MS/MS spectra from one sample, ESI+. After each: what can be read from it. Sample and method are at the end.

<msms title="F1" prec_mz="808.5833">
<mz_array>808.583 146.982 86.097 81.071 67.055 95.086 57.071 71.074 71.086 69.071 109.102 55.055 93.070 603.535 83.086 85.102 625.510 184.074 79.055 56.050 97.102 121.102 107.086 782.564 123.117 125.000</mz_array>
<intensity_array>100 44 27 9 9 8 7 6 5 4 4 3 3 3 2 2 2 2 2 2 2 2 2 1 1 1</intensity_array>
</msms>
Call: Best ion formula, uncertain: C44H84NNaO8P+. Class: Glycerophospholipids. (p = 0.81). RT 15.5 min.
Annotated peaks: 808.583 C44H84NNaO8P+ (precursor); 146.982 C2H5NaO4P+; 109.102 C8H13+; 95.086 C7H11+; 93.070 C7H9+; 86.097 C5H12N+; 85.102 C6H13+; 83.086 C6H11+; 81.071 C6H9+; 79.055 C6H7+; 71.086 C5H11+; 69.071 C5H9+; 67.055 C5H7+; 57.071 C4H9+; 56.050 C3H6N+; 55.055 C4H7+

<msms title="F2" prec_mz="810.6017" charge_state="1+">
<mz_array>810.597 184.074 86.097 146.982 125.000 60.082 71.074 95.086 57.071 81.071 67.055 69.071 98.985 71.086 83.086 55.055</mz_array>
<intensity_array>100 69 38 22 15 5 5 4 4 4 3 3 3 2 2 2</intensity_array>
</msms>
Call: No formula scored well. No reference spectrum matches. RT 15.5 min.

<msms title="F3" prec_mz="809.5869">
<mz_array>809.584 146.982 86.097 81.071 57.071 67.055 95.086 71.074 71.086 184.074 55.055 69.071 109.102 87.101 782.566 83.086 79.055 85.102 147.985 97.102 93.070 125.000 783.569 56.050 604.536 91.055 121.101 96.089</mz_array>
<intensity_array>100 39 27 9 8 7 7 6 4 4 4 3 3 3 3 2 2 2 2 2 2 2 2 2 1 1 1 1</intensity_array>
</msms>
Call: A weak lead: PC 36:2, C44H84NO8P, [M+Na]+. The selected precursor is its M+1 isotope peak. (p = 0.68). RT 15.5 min.

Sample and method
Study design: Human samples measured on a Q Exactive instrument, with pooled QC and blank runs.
Run type: blank
Method: Q Exactive
Project: data grenoble-08-06-2020-blabla
Tags: chu
Accession: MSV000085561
